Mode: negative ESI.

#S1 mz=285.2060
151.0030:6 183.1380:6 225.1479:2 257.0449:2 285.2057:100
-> Composition C16H29O4-; not identified further. The spectrum may be mixed. Observed at 3.9 min. CE 30.

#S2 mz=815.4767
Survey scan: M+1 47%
87.0448:1[C4H7O2-] 89.0241:2[C3H5O3-] 95.0136:1[C5H3O2-] 99.0083:2[C4H3O3-] 101.0240:3[C4H5O3-] 113.0240:3[C5H5O3-] 119.0345:1[C4H7O4-] 157.0135:1[C6H5O5-] 359.2582:1[C23H35O3-] 635.4149:2[C36H59O9-] 653.4178:1 815.4751:100[C42H71O15- precursor]
-> Best ion formula, uncertain: C42H71O15-. Confidence 0.67. Observed at 3.8 min. CE 30.

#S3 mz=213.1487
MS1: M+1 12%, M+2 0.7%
183.1382:21[C11H19O2- (loss of CH2O)] 184.1418:2 195.1382:18[C12H19O2- (loss of H2O)] 196.1420:2 211.1331:1 213.1486:100[C12H21O3- precursor]
-> C12H21O3-; most likely C12H22O3 as [M-H]-. No structure assigned. Confidence 1.00. Observed at 3.8 min. CE 30.

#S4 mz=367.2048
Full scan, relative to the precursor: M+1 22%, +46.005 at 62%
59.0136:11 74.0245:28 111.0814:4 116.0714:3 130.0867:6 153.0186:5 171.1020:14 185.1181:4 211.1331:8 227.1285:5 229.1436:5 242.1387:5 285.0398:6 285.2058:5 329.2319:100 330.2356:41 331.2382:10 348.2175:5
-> Fragments with one fitting formula: 171.1020 C9H15O3-, 130.0867 C6H12NO2-, 74.0245 C2H4NO2-, 59.0136 C2H3O2-. Often a marker: 74.0245 (glycinate); isomers are possible. Observed at 3.9 min. CE 30.

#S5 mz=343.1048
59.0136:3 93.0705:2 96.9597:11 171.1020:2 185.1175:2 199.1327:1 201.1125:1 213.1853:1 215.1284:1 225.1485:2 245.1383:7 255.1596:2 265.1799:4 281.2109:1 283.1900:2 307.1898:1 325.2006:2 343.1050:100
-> Fragments with one fitting formula: 171.1020 C9H15O3-, 93.0705 C7H9-, 59.0136 C2H3O2-. The spectrum may be mixed. Observed at 3.9 min. CE 30.

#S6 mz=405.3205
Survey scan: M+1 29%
59.0136:100[C2H3O2-] 60.0170:3 85.0291:6[C4H5O2-] 96.9597:6 129.0189:3 345.3004:4
-> Best ion formula, uncertain: C22H45O6-. Confidence 0.78. Observed at 3.9 min. CE 30.

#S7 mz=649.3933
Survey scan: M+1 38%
71.0135:1[C3H3O2-] 75.0084:6[C2H3O3-] 85.0291:5[C4H5O2-] 99.0083:1[C4H3O3-] 113.0239:7[C5H5O3-] 116.0109:1 152.0107:1[C7H4O4-•] 157.0137:1[C6H5O5-] 175.0240:1[C6H7O6-] 399.0916:1 417.1014:1 473.3607:1[C30H49O4-] 649.3920:100[C36H57O10- precursor]
-> C36H57O10-; most likely C36H58O10 as [M-H]-. No structure assigned. Class: Prenol lipids. Confidence 0.88. Observed at 3.9 min. CE 30.
Ranked candidates for C36H58O10 [M-H]-: soyasapogenol A 3-O-beta-glucuronide, CC1(C)CC2C3=CCC4C5(C)CCC(OC6OC(C(=O)O)C(O)C(O)C6O)C(C)(CO)C5CCC4(C)C3(C)CCC2(C)C(O)C1O 0.24 | CC1(C)CCC2(CO)C(O)CC3(C)C(=CCC4C5(C)CCC(OC6OC(C(=O)O)C(O)C(O)C6O)C(C)(CO)C5CCC43C)C2C1 0.05 | something else 0.71

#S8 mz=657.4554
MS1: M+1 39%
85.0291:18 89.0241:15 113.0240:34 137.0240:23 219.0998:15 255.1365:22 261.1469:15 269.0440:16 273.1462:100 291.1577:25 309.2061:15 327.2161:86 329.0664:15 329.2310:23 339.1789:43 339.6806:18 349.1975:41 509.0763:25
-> Fragments with one fitting formula: 113.0240 C5H5O3-, 89.0241 C3H5O3-, 85.0291 C4H5O2-. Often a marker: 113.0240 (hexuronic acid or hexose fragment); isomers are possible. Observed at 3.9 min. CE 30.

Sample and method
Organism or sample type: Medicago sativa (alfalfa silage)
MS platform: Thermo Orbitrap Exploris 120
Material: alfalfa silage
Method: negative mode
Treatment: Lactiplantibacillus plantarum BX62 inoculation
Sample metadata: sample source: BX62 Silage; chromatography: Reversed phase; Phenomenex Kinetex HILIC (50 x 2.1 mm, 2.6 μm); factor: BX62 inoculation
Project: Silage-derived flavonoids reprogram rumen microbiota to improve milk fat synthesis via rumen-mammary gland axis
